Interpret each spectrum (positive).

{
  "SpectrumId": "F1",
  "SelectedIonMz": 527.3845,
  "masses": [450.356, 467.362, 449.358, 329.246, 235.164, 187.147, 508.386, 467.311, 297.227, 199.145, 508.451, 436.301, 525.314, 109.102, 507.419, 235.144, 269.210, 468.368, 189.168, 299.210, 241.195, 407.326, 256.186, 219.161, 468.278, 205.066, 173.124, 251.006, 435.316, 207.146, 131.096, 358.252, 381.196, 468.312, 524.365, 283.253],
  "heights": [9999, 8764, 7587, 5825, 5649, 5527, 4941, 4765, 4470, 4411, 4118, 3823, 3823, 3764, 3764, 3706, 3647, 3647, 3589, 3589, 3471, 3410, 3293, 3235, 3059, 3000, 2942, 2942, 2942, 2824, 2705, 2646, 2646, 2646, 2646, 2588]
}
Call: Losses from the precursor: C3H9N to 468.312, C2H4O2 to 467.362. Small ions: 109.102 C8H13+. Observed at 7.9 min.

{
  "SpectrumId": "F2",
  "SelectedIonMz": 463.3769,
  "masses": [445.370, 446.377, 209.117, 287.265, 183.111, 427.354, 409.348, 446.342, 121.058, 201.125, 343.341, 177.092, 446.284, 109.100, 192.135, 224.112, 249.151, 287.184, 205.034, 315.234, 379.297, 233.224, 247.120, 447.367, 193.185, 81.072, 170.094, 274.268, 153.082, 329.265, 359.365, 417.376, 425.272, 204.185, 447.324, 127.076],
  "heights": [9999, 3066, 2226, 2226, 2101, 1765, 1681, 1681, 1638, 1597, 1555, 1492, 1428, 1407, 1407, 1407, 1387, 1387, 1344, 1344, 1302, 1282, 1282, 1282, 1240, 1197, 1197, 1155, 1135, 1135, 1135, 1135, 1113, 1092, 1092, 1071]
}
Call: Losses from the precursor: H2O to 445.370, 2 H2O to 427.354, CH2O2 to 417.376, 3 H2O to 409.348. Tentative composition C29H51O4+. Observed at 7.8 min.

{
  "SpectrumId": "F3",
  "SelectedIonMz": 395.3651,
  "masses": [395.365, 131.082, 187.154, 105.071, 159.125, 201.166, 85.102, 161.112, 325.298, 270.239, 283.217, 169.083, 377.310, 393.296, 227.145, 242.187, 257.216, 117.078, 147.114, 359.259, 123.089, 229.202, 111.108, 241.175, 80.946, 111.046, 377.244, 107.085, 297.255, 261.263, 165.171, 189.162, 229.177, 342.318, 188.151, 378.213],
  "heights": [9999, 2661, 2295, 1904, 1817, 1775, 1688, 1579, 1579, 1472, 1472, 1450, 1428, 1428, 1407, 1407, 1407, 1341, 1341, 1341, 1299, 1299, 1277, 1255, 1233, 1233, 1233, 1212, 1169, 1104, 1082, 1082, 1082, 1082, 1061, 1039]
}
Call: Tentative composition C29H47+. A better scan would help confirm this. Some main peaks are unassigned, so the spectrum may be mixed. Observed at 7.9 min.

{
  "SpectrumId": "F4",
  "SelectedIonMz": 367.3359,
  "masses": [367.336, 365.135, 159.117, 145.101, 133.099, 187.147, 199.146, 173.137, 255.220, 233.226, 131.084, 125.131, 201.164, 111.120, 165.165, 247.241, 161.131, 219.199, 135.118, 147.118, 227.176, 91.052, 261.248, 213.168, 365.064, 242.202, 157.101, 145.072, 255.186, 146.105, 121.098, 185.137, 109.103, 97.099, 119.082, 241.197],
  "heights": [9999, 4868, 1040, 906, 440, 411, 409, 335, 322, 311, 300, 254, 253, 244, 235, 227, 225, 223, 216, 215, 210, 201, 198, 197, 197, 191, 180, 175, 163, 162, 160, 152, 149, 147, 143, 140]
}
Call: Tentative composition C27H43+. A better scan would help confirm this. Observed at 7.9 min.

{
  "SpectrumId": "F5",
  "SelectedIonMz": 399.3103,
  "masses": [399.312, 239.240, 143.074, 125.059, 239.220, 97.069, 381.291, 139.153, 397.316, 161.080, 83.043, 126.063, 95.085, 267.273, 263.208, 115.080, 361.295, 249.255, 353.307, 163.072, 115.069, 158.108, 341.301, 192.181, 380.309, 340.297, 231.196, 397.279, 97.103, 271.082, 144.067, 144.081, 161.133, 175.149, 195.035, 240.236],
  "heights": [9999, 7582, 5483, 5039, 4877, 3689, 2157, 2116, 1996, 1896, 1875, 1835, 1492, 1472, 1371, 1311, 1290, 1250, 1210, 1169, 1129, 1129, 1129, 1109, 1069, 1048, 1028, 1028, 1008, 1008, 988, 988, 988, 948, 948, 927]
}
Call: Losses from the precursor: CH2O2 to 353.307. Tentative composition C23H43O5+. Observed at 7.7 min.

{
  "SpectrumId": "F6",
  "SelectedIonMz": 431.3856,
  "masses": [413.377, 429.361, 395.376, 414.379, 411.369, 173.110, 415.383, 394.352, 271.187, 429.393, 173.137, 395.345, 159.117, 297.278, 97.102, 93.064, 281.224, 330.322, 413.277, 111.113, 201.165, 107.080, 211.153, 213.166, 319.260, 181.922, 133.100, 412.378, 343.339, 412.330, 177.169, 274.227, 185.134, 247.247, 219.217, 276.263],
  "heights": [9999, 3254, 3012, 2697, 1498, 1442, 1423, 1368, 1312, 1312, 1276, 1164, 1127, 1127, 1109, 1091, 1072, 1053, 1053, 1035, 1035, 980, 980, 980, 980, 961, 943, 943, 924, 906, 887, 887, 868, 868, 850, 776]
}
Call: Losses from the precursor: H2O to 413.377. Tentative composition C29H51O2+. Some main peaks are unassigned, so the spectrum may be mixed. Observed at 7.9 min.

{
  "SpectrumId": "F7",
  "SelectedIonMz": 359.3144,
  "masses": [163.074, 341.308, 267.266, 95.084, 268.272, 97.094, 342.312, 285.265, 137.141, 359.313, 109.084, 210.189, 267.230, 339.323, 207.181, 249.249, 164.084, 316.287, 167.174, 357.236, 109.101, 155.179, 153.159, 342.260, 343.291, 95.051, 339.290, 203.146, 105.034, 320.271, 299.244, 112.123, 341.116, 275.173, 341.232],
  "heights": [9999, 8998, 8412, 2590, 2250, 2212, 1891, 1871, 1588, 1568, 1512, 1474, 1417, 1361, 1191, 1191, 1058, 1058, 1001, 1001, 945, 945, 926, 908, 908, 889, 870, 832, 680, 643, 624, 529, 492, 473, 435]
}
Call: The ion is C21H43O4+. Observed at 7.8 min.

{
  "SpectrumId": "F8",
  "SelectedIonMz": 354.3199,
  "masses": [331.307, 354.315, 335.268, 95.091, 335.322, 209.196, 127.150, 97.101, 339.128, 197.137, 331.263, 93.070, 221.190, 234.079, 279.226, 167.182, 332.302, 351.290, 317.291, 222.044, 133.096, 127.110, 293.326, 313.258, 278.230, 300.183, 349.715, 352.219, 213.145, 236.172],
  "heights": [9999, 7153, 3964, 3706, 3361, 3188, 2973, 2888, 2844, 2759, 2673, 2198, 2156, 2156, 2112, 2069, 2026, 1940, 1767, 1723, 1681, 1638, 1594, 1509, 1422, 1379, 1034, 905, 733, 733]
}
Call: Small ions: 133.096 C5H13N2O2+, 97.101 C7H13+. Observed at 7.8 min.

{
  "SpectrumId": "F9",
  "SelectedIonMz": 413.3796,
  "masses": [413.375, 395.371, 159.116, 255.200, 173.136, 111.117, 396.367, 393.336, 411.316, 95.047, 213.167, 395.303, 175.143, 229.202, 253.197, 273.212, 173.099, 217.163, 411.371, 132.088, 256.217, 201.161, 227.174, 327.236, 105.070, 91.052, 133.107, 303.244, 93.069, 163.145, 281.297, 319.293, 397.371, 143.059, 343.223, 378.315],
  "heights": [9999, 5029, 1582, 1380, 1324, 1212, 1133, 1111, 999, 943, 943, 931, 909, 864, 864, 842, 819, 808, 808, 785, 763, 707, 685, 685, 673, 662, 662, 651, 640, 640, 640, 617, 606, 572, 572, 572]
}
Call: Losses from the precursor: H2O to 395.371. The ion is C29H49O+. A better scan would help confirm this. Observed at 7.9 min.

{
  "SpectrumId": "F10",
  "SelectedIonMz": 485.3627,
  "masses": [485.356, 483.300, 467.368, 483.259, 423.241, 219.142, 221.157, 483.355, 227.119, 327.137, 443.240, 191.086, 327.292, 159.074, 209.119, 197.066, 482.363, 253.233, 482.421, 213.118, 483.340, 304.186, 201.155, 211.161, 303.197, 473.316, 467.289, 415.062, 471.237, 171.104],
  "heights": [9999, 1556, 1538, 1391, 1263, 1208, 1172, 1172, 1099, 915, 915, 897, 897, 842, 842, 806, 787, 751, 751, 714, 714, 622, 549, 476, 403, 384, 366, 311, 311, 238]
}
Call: Tentative composition C29H50NaO4+. Another ion of the same compound would help confirm this. Observed at 7.8 min.

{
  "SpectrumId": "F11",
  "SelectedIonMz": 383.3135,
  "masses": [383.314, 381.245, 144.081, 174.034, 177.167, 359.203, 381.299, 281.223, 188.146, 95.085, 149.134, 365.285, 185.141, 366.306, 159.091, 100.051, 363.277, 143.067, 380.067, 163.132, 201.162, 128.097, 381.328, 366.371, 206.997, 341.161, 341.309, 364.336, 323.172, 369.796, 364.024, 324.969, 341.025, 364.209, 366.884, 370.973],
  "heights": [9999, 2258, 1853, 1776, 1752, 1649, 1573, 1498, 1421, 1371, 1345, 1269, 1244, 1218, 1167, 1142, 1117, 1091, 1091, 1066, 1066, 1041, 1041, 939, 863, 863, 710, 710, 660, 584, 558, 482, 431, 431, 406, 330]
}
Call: Small ions: 163.132 C8H19O3+, 149.134 C11H17+. Observed at 7.7 min.

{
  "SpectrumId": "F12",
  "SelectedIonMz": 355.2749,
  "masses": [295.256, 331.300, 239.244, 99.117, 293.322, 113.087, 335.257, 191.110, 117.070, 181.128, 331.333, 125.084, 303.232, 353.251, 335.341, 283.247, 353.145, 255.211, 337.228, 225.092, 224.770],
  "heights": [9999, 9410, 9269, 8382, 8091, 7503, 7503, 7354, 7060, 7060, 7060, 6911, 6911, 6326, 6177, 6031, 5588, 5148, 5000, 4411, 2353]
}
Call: Losses from the precursor: C2H4O2 to 295.256. Small ions: 99.117 C7H15+. Observed at 7.9 min.

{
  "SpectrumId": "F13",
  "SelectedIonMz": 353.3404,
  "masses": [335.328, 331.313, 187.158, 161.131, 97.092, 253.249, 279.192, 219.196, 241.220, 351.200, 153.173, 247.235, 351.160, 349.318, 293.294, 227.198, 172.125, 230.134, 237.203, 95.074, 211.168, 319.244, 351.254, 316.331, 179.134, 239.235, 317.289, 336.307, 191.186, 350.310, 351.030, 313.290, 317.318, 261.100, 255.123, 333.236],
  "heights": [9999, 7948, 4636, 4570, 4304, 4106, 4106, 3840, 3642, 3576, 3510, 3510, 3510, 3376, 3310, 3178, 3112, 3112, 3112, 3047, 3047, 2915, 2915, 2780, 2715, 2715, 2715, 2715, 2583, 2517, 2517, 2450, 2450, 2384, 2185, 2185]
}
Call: Losses from the precursor: H2O to 335.328, 2 H2O to 317.318. Tentative composition C23H45O2+. Some main peaks are unassigned, so the spectrum may be mixed. Observed at 7.8 min.

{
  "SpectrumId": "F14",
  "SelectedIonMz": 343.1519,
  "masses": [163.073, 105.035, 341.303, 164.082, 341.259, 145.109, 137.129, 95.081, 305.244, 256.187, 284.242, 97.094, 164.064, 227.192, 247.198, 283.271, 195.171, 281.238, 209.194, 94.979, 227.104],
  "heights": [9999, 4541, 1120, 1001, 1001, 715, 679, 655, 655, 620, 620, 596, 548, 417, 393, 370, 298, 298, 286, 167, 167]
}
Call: Tentatively Di(propylene glycol) dibenzoate, CC(COCC(C)OC(=O)c1ccccc1)OC(=O)c1ccccc1 (C20H22O5, [M+H]+). Some main peaks are unassigned, so the spectrum may be mixed. Observed at 7.8 min.

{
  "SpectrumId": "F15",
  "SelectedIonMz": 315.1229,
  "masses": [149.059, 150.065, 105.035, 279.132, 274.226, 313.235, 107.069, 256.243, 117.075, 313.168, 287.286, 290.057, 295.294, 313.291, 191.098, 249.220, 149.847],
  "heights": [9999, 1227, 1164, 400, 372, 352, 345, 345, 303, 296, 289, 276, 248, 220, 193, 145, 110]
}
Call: Likely Diethylene glycol dibenzoate, O=C(OCCOCCOC(=O)c1ccccc1)c1ccccc1 (C18H18O5, [M+H]+). A better scan would help confirm this. Observed at 7.7 min.
Chance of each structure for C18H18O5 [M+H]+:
- Diethylene glycol dibenzoate, O=C(OCCOCCOC(=O)c1ccccc1)c1ccccc1 87%
- none of these 13%

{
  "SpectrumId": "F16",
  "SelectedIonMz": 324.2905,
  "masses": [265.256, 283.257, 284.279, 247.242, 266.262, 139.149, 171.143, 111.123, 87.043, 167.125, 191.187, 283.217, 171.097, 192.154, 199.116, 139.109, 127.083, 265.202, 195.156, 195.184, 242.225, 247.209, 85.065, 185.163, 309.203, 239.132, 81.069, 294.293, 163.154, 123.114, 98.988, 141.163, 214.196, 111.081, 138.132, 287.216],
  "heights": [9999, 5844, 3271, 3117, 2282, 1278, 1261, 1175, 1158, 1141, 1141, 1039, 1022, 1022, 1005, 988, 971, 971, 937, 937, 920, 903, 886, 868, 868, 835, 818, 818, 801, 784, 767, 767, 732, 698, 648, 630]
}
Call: Tentative composition C20H38NO2+. Some main peaks are unassigned, so the spectrum may be mixed. Observed at 7.7 min.

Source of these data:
Organism or sample type: Homo sapiens
Acquired on: maXis
Study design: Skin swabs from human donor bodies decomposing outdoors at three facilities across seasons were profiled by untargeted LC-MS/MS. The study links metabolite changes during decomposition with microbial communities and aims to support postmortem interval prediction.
Run details: treatment: decomposition of donor body outdoors; method: reverse phase C18, positive ESI, maXis II; extract: 80% methanol; material: skin swab; clinical group: deceased
Study: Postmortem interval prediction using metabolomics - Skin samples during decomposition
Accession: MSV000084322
